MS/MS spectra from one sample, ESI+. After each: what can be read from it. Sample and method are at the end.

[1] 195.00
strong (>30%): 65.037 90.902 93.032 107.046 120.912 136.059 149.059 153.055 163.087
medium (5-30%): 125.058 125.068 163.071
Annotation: Likely inorganic or metal-containing ion. A better scan would help confirm this. It comes off at 129 s.

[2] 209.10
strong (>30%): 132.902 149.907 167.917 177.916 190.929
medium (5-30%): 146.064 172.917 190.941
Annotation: Likely inorganic or metal-containing ion. It comes off at 129 s.

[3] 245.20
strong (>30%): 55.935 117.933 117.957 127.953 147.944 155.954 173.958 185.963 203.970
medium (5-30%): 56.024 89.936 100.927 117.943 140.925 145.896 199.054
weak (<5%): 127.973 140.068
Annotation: Likely inorganic or metal-containing ion. It comes off at 129 s.

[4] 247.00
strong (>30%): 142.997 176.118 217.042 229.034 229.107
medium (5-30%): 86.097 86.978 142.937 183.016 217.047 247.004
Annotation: Likely inorganic or metal-containing ion. A better scan would help confirm this. It comes off at 129 s.

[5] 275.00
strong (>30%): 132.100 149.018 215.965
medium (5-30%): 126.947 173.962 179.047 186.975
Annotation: Likely inorganic or metal-containing ion. A better scan would help confirm this. It comes off at 129 s.

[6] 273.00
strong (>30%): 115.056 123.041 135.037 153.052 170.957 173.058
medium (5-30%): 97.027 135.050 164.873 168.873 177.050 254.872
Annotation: Likely inorganic or metal-containing ion. A better scan would help confirm this. It comes off at 129 s.

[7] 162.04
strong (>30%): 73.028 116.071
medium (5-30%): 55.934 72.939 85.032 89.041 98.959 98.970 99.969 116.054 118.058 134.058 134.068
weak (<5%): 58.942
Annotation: Fragments with one fitting formula: 73.028 C3H5O2+. It comes off at 130 s.

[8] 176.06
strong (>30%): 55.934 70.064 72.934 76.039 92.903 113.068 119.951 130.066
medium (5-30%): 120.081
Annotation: Likely inorganic or metal-containing ion. A better scan would help confirm this. It comes off at 130 s.

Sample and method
Organism or sample type: Mus musculus
Acquired on: ABI Sciex 5600 TripleTOF
This injection: treatment: none (chow diet); material: serum; genotype: Ahr knockout (Ahr-/-); chromatography: Reversed phase; ACQUITY UPLC BEH C18 (100 x 2.1mm,1.7um)
Title: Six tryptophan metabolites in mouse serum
